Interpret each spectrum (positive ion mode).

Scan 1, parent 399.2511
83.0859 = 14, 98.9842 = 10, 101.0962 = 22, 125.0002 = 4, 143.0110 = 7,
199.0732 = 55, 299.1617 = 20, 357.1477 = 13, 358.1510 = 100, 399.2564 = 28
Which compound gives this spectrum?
Low-mass fragments fit 101.0962 C6H13O+, 83.0859 C6H11+. Observed at 10.8 min.

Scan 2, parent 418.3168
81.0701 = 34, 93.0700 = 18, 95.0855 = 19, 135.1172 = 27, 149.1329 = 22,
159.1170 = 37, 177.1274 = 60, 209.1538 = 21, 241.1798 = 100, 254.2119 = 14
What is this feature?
Low-mass fragments fit 159.1170 C12H15+, 135.1172 C10H15+, 81.0701 C6H9+. Observed at 10.8 min.

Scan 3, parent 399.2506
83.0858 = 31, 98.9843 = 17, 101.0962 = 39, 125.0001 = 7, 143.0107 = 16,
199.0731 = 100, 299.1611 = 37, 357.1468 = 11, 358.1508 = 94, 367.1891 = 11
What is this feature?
Low-mass fragments fit 101.0962 C6H13O+, 83.0858 C6H11+. Observed at 10.7 min.

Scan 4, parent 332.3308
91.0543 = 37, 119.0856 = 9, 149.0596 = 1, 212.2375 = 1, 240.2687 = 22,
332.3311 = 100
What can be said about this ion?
Low-mass fragments fit 119.0856 C9H11+, 91.0543 C7H7+. Commonly read as 91.0543 (benzyl or tropylium), though other structures fit. Observed at 10.5 min.

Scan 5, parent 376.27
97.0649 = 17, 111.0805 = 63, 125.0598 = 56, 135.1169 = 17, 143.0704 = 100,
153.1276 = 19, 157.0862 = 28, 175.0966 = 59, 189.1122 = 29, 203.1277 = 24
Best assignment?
Low-mass fragments fit 143.0704 C7H11O3+, 125.0598 C7H9O2+, 111.0805 C7H11O+. Observed at 10.6 min.

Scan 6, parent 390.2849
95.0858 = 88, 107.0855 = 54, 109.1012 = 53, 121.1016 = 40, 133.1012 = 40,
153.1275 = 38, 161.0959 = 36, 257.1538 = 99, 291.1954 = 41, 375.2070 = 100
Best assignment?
Low-mass fragments fit 109.1012 C8H13+, 107.0855 C8H11+, 95.0858 C7H11+. Observed at 10.4 min.

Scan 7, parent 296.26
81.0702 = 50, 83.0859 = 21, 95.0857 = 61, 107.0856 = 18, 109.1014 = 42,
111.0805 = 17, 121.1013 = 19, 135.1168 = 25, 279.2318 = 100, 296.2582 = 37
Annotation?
Low-mass fragments fit 109.1014 C8H13+, 95.0857 C7H11+, 81.0702 C6H9+. Observed at 10.2 min.

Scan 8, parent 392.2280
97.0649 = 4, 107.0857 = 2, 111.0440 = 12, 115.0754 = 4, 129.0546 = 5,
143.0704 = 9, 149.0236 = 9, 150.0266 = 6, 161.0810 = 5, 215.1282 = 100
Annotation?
Low-mass fragments fit 143.0704 C7H11O3+, 129.0546 C6H9O3+, 111.0440 C6H7O2+. Observed at 9.6 min.

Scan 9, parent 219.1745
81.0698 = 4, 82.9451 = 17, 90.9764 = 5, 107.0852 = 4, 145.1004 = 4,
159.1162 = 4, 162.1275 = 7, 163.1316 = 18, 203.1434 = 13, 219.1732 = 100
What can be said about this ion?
Low-mass fragments fit 162.1275 C11H16N+, 107.0852 C8H11+, 81.0698 C6H9+. Observed at 10.6 min.

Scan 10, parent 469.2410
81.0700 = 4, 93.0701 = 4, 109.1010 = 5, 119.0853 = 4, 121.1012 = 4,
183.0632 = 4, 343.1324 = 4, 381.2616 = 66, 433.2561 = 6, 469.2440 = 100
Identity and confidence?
Low-mass fragments fit 119.0853 C9H11+, 109.1010 C8H13+, 81.0700 C6H9+. Observed at 9.9 min.

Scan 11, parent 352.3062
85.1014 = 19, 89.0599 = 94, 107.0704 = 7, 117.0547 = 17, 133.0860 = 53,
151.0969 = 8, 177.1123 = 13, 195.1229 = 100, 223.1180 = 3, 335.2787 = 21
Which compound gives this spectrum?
Low-mass fragments fit 133.0860 C6H13O3+, 89.0599 C4H9O2+, 85.1014 C6H13+. Commonly read as 133.0860 (polyethylene glycol unit), 89.0599 (polyethylene glycol unit), though other structures fit. Observed at 10.3 min.

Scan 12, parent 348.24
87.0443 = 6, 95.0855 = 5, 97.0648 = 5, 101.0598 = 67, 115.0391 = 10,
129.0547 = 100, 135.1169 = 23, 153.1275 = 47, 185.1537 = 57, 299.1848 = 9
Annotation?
Low-mass fragments fit 153.1275 C10H17O+, 129.0547 C6H9O3+, 101.0598 C5H9O2+. Observed at 10.3 min.

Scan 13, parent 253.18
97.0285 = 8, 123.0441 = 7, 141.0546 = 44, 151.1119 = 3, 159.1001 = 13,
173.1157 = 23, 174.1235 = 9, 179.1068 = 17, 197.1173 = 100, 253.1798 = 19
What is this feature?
Low-mass fragments fit 174.1235 C7H16N3O2+, 141.0546 C7H9O3+, 97.0285 C5H5O2+. Observed at 9.9 min.

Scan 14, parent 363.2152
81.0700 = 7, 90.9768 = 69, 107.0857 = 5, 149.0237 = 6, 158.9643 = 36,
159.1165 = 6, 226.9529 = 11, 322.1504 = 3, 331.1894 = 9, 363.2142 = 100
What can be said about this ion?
Low-mass fragments fit 159.1165 C12H15+, 107.0857 C8H11+, 81.0700 C6H9+. Observed at 10.2 min.

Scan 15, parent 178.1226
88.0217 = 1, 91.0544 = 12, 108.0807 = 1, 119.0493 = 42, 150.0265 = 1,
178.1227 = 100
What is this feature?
Low-mass fragments fit 91.0544 C7H7+. Commonly read as 91.0544 (benzyl or tropylium), though other structures fit. Observed at 9.9 min.

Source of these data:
Source given for the study: environmental samples
MS platform: Q Exactive
Study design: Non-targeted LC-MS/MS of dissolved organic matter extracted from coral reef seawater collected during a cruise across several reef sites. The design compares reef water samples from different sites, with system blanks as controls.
This injection: setting: coral reef; material: coral reef seawater dissolved organic matter; extract: PPL solid phase extraction
Dataset: Coral Reef DOM - HRAMP
